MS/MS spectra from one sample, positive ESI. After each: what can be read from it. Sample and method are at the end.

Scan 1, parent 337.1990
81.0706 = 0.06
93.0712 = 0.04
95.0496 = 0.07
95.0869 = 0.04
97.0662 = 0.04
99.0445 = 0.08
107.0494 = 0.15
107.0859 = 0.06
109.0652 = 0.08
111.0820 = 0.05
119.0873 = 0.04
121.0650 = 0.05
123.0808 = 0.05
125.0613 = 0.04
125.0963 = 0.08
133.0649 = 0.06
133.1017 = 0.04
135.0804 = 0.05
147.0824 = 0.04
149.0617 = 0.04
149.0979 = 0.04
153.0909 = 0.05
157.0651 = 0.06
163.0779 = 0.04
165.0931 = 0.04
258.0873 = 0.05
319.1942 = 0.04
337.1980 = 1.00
Low-mass fragments fit 133.1017 C10H13+, 121.0650 C8H9O+, 109.0652 C7H9O+, 107.0859 C8H11+, 107.0494 C7H7O+, 99.0445 C5H7O2+, 95.0496 C6H7O+. RT = 2.9 min

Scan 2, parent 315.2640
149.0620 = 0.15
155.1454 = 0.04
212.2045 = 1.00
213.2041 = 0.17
Composition C17H35N2O3+; not identified further. This scan alone may not settle the call. Some main peaks are unassigned, so the spectrum may be mixed. RT = 3.7 min

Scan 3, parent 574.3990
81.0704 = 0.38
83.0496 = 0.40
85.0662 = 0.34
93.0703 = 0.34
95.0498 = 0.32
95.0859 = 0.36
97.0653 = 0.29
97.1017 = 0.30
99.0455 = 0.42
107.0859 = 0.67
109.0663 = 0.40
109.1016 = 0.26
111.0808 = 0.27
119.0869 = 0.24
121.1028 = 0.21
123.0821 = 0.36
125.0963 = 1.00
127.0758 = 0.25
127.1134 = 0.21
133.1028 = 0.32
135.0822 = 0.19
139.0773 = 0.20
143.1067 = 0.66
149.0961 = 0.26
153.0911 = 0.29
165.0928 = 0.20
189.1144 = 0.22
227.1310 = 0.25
Low-mass fragments fit 149.0961 C10H13O+, 143.1067 C8H15O2+, 127.0758 C7H11O2+, 111.0808 C7H11O+, 109.1016 C8H13+, 107.0859 C8H11+, 97.1017 C7H13+, 97.0653 C6H9O+, 95.0859 C7H11+, 95.0498 C6H7O+, 93.0703 C7H9+, 83.0496 C5H7O+, 81.0704 C6H9+. RT = 4.4 min

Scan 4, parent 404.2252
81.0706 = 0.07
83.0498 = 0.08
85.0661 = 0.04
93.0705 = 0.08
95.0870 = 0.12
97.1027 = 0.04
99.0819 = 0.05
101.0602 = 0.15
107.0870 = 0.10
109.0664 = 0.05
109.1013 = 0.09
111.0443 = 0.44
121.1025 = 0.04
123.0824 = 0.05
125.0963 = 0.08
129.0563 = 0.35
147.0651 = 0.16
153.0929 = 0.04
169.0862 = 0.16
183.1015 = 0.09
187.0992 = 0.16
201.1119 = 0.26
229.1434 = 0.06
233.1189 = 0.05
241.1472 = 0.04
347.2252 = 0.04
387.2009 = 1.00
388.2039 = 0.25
Low-mass fragments fit 111.0443 C6H7O2+, 109.1013 C8H13+, 101.0602 C5H9O2+, 93.0705 C7H9+, 83.0498 C5H7O+. RT = 4.7 min

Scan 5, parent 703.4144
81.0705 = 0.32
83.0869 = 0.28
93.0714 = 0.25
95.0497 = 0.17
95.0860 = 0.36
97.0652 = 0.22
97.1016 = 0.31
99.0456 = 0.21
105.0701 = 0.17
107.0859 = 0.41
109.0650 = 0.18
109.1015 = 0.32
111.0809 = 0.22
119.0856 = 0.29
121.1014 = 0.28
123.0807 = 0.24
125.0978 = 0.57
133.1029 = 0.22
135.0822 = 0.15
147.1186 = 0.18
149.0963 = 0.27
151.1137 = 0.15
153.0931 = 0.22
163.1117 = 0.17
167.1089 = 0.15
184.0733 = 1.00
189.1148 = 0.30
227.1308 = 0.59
Low-mass fragments fit 163.1117 C11H15O+, 149.0963 C10H13O+, 119.0856 C9H11+, 111.0809 C7H11O+, 109.1015 C8H13+, 109.0650 C7H9O+, 107.0859 C8H11+, 105.0701 C8H9+, 97.1016 C7H13+, 97.0652 C6H9O+, 95.0860 C7H11+, 95.0497 C6H7O+, 81.0705 C6H9+. RT = 4.9 min

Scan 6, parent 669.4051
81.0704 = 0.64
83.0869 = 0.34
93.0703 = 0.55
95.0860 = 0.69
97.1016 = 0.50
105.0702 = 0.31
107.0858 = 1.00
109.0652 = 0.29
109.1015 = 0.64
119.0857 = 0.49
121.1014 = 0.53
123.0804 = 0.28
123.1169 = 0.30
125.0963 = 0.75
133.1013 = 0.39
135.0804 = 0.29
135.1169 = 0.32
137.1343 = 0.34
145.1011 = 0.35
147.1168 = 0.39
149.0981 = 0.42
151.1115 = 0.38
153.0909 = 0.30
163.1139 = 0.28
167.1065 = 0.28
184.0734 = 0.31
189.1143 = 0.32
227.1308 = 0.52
Low-mass fragments fit 151.1115 C10H15O+, 147.1168 C11H15+, 145.1011 C11H13+, 135.1169 C10H15+, 133.1013 C10H13+, 123.1169 C9H15+, 119.0857 C9H11+, 109.1015 C8H13+, 109.0652 C7H9O+, 107.0858 C8H11+, 105.0702 C8H9+, 97.1016 C7H13+, 95.0860 C7H11+, 93.0703 C7H9+, 81.0704 C6H9+. RT = 5.2 min

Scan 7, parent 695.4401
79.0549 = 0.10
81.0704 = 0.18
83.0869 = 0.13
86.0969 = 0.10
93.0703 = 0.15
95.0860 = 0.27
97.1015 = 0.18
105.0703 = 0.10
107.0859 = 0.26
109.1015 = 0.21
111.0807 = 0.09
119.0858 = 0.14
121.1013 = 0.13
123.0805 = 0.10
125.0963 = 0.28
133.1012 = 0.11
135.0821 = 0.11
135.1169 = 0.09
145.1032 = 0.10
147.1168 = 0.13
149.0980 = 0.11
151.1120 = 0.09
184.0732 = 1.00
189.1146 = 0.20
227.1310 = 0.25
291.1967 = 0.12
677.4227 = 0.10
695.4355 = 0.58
Low-mass fragments fit 151.1120 C10H15O+, 147.1168 C11H15+, 135.1169 C10H15+, 133.1012 C10H13+, 119.0858 C9H11+, 111.0807 C7H11O+, 109.1015 C8H13+, 107.0859 C8H11+, 105.0703 C8H9+, 97.1015 C7H13+, 95.0860 C7H11+, 93.0703 C7H9+, 86.0969 C5H12N+, 81.0704 C6H9+, 79.0549 C6H7+. RT = 5.4 min

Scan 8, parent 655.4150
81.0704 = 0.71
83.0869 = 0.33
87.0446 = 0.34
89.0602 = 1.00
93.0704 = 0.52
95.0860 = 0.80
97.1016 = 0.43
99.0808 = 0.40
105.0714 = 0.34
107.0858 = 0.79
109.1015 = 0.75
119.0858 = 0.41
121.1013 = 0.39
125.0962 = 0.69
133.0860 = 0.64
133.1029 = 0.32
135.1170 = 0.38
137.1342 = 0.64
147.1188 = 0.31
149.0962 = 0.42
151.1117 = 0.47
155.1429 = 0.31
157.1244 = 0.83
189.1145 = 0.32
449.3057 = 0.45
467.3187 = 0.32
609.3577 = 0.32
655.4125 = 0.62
Low-mass fragments fit 155.1429 C10H19O+, 151.1117 C10H15O+, 149.0962 C10H13O+, 135.1170 C10H15+, 133.0860 C6H13O3+, 119.0858 C9H11+, 109.1015 C8H13+, 107.0858 C8H11+, 99.0808 C6H11O+, 97.1016 C7H13+, 95.0860 C7H11+, 93.0704 C7H9+, 89.0602 C4H9O2+, 87.0446 C4H7O2+, 81.0704 C6H9+. Possible markers: 133.0860 (polyethylene glycol unit), 89.0602 (polyethylene glycol unit). RT = 5.4 min

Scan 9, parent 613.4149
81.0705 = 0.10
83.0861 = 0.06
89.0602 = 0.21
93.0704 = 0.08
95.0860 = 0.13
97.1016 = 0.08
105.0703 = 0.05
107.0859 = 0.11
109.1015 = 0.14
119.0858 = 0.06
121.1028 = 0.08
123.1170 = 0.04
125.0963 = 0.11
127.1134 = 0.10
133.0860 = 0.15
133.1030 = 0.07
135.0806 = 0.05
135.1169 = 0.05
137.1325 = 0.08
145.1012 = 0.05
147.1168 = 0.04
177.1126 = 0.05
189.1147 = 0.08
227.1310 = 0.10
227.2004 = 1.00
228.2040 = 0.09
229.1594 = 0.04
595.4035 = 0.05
Low-mass fragments fit 145.1012 C11H13+, 137.1325 C10H17+, 133.0860 C6H13O3+, 119.0858 C9H11+, 109.1015 C8H13+, 107.0859 C8H11+, 105.0703 C8H9+, 97.1016 C7H13+, 95.0860 C7H11+, 93.0704 C7H9+, 89.0602 C4H9O2+, 83.0861 C6H11+, 81.0705 C6H9+. Possible markers: 133.0860 (polyethylene glycol unit), 89.0602 (polyethylene glycol unit). RT = 5.4 min

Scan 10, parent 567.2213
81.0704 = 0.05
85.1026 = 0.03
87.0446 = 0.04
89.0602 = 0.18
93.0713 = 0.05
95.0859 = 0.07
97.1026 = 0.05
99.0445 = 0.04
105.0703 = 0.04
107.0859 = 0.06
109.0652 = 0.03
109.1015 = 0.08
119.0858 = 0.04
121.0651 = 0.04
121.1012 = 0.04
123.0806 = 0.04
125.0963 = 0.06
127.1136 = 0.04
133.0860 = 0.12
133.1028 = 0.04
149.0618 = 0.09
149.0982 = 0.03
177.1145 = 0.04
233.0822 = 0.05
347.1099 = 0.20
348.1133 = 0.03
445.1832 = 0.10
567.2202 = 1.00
Tentative composition C29H36NaO10+. Another ion of the same compound would help confirm this. RT = 5.4 min.
Peaks:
m/z 81.0704 C6H9+
m/z 87.0446 C4H7O2+
m/z 89.0602 C4H9O2+
m/z 95.0859 C7H11+
m/z 99.0445 C5H7O2+
m/z 105.0703 C8H9+
m/z 107.0859 C8H11+
m/z 109.0652 C7H9O+
m/z 109.1015 C8H13+
m/z 119.0858 C9H11+
m/z 121.0651 C8H9O+
m/z 133.0860 C6H13O3+
m/z 347.1099 C16H20NaO7+
m/z 445.1832 C22H30NaO8+
m/z 567.2202 C29H36NaO10+ (precursor)

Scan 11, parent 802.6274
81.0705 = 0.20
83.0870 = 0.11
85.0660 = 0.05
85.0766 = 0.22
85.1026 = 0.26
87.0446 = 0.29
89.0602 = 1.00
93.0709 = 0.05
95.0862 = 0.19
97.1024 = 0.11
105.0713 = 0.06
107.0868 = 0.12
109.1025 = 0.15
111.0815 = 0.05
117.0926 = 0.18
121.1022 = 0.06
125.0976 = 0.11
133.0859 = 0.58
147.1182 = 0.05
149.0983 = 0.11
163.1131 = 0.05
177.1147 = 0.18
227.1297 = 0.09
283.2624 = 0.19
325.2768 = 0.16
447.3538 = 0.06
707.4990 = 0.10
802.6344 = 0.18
Low-mass fragments fit 133.0859 C6H13O3+, 95.0862 C7H11+, 89.0602 C4H9O2+, 87.0446 C4H7O2+, 85.0766 C4H9N2+, 81.0705 C6H9+. Possible markers: 133.0859 (polyethylene glycol unit), 89.0602 (polyethylene glycol unit). RT = 5.9 min

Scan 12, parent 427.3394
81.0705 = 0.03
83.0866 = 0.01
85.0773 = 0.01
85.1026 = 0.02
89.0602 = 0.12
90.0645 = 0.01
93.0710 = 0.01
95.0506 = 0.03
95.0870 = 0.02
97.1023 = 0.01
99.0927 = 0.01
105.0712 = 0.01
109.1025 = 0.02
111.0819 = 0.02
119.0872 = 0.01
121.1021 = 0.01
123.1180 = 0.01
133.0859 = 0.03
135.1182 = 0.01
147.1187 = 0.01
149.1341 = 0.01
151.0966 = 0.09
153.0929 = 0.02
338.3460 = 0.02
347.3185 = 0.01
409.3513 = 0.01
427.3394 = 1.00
C23H48NaO5+; most likely C23H48O5 as [M+Na]+. No structure assigned. Another ion of the same compound would help confirm this. RT = 5.9 min.
Peaks:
m/z 81.0705 C6H9+
m/z 83.0866 C6H11+
m/z 151.0966 C6H15O4+
m/z 427.3394 C23H48NaO5+ (precursor)

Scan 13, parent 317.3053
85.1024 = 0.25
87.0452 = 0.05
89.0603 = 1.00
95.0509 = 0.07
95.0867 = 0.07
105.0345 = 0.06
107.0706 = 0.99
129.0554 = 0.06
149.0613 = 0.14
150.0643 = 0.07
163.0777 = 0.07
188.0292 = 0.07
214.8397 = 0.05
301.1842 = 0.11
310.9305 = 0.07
Tentative composition C19H41O3+. Another ion of the same compound would help confirm this. RT = 6.2 min.
Peaks:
m/z 107.0706 C4H11O3+

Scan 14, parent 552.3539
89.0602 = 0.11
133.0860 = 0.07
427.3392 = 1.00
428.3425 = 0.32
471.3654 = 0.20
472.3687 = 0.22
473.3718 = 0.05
Low-mass fragments fit 133.0860 C6H13O3+, 89.0602 C4H9O2+. RT = 6.2 min

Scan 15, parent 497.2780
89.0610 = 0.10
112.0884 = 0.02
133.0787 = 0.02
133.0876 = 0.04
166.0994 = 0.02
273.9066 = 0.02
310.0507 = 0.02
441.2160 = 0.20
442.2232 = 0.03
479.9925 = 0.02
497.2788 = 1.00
C28H43NaO4P+; most likely C28H43O4P as [M+Na]+. No structure assigned. Likely class: Organic phosphoric acids and derivatives. Another ion of the same compound would help confirm this. RT = 6.4 min.
Peaks:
m/z 441.2160 C24H35NaO4P+ (C4H8 lost)
m/z 442.2232 C24H36NaO4P+•
m/z 497.2788 C28H43NaO4P+ (precursor)

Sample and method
Species: Homo sapiens
Acquired on: Q Exactive
Preparation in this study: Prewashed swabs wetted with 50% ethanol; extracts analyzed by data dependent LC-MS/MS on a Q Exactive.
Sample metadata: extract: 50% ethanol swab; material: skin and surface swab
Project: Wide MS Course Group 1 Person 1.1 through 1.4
